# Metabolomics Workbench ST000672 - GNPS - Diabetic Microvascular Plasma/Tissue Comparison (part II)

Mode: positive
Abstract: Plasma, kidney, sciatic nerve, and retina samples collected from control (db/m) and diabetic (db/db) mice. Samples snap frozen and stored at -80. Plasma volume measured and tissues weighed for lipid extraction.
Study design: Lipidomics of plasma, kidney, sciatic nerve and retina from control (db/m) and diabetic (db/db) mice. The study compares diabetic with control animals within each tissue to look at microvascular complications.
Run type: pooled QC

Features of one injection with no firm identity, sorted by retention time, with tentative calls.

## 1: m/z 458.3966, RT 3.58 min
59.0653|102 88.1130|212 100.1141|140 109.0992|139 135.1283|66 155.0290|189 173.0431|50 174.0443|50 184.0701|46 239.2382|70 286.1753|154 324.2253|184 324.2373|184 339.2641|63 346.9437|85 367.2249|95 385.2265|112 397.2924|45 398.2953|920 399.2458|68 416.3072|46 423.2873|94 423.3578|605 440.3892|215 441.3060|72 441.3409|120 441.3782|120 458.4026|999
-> Best ion formula, uncertain: C30H52NO2+.

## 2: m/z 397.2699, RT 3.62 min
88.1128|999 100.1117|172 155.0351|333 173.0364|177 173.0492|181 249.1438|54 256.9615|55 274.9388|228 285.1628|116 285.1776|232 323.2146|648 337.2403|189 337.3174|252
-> Low-mass fragments fit 100.1117 C6H14N+, 88.1128 C5H14N+.

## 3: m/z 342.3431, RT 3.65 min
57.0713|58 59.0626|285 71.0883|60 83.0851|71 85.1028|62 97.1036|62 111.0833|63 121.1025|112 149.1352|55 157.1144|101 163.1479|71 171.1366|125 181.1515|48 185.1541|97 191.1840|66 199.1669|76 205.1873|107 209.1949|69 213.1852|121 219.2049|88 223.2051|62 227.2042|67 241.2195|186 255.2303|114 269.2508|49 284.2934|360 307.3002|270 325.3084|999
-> Low-mass fragments fit 83.0851 C6H11+.

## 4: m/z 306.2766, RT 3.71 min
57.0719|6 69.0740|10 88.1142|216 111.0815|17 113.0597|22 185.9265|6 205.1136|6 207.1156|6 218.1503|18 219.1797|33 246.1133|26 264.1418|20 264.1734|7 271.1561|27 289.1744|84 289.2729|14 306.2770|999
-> Best ion formula, uncertain: C18H37NNaO+. Another ion of the same compound would help confirm this.

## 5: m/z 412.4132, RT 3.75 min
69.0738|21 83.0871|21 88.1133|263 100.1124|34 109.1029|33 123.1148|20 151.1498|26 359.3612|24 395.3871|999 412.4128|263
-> Best ion formula, uncertain: C26H54NO2+. The call may need more than this one scan.
Assigned peaks: 395.3871 = C26H51O2+ loss of NH3 | 412.4128 = precursor

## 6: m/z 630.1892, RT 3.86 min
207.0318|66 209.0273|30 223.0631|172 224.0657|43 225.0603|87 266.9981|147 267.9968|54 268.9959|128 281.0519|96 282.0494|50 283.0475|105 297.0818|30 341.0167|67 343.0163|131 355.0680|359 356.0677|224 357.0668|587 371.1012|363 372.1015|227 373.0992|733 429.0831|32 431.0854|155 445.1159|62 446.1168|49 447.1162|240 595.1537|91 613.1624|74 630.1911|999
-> Precursor loses NH3 to 613.1624, H2O + NH3 to 595.1537.

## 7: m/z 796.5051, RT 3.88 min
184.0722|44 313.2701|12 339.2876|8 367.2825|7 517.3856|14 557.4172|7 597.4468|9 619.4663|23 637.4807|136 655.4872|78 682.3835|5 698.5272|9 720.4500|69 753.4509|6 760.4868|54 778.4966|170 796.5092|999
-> Precursor loses H2O to 778.4966, 2 H2O to 760.4868, C2H8NO4P to 655.4872.

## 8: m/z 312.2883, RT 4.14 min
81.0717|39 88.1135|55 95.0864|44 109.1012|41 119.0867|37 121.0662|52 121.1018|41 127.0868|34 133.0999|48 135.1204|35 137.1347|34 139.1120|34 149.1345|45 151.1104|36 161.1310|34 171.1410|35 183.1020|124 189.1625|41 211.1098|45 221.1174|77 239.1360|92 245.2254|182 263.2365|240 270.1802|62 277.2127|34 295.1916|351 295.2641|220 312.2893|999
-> The ion is C19H38NO2+. This scan alone may not settle the call.

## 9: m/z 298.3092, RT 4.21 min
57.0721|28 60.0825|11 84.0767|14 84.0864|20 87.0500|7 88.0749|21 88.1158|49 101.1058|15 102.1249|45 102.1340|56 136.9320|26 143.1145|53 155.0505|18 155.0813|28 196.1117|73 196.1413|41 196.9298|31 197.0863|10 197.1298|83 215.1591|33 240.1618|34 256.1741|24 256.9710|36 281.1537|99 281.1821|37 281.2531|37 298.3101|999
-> Best ion formula, uncertain: C19H40NO+.

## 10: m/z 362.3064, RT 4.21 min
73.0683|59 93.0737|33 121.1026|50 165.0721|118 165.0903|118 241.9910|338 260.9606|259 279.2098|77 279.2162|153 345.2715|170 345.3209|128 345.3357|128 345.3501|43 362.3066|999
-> Best ion formula, uncertain: C23H40NO2+. This scan alone may not settle the call.

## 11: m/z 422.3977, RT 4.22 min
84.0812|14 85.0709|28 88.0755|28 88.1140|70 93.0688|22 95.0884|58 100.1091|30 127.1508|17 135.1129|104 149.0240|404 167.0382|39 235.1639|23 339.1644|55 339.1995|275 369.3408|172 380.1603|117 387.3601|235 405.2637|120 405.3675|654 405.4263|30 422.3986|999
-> Precursor loses H2O + NH3 to 387.3601. Low-mass fragments fit 135.1129 C5H15N2O2+.

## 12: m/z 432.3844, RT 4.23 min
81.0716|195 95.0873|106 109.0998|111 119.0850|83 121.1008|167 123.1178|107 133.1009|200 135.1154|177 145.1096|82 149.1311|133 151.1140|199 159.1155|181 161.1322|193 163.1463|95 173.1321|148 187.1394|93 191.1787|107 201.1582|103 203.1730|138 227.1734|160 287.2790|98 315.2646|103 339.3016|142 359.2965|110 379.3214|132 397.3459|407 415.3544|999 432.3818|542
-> Best ion formula, uncertain: C28H50NO2+. This scan alone may not settle the call.

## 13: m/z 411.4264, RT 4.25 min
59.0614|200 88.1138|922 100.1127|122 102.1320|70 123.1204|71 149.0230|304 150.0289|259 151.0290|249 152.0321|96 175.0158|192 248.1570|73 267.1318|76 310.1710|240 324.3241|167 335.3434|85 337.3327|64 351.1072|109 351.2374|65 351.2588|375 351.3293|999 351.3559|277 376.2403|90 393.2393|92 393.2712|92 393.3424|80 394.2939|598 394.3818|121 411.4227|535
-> Low-mass fragments fit 150.0289 C6H4N3O2+, 100.1127 C6H14N+.

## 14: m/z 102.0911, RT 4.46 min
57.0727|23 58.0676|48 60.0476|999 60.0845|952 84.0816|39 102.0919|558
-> Best ion formula, uncertain: C5H12NO+.

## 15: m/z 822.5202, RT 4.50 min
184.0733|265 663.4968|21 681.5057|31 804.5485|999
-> Best ion formula, uncertain: C43H78NNaO10P+. Another ion of the same compound would help confirm this.

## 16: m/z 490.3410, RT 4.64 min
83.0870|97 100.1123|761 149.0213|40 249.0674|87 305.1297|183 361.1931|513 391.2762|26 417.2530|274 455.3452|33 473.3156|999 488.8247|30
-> Best ion formula, uncertain: C29H49NO3P+.
Assigned peaks: 249.0674 = C13H14O3P+ | 305.1297 = C17H22O3P+ loss of C12H27N | 361.1931 = C21H30O3P+ loss of C8H19N | 417.2530 = C25H38O3P+ loss of C4H11N | 473.3156 = C29H46O3P+ loss of NH3

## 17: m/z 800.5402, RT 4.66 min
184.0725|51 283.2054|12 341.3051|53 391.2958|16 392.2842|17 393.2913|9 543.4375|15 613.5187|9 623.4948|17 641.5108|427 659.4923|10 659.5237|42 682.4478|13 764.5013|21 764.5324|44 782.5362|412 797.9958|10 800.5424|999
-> Best ion formula, uncertain: C43H79NO10P+. Class: Glycerophospholipids.
Assigned peaks: 184.0725 = C5H15NO4P+ | 341.3051 = C21H41O3+ | 659.5237 = C41H71O6+ loss of C2H8NO4P | 782.5362 = C43H77NO9P+ loss of H2O | 800.5424 = precursor

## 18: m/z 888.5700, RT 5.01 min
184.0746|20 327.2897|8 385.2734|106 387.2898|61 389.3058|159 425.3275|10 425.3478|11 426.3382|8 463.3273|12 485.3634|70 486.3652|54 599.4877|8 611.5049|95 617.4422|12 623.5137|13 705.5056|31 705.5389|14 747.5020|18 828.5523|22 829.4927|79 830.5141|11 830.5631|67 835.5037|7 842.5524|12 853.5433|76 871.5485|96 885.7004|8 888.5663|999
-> Precursor loses NH3 to 871.5485, C2H4O2 to 828.5523. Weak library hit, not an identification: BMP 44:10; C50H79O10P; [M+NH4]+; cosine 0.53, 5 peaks.

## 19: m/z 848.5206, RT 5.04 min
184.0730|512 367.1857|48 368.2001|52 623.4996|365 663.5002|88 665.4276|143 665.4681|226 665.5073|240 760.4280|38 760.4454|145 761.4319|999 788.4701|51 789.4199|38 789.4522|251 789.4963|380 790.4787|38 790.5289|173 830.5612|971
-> Best ion formula, uncertain: C41H80NNaO13P+. Another ion of the same compound would help confirm this.
Assigned peaks: 367.1857 = C14H33NaO7P+ | 788.4701 = C38H72NNaO12P+ loss of C3H8O | 789.4522 = C38H71NaO13P+ loss of C3H9N | 789.4963 = C41H74O12P+ loss of H6NNaO
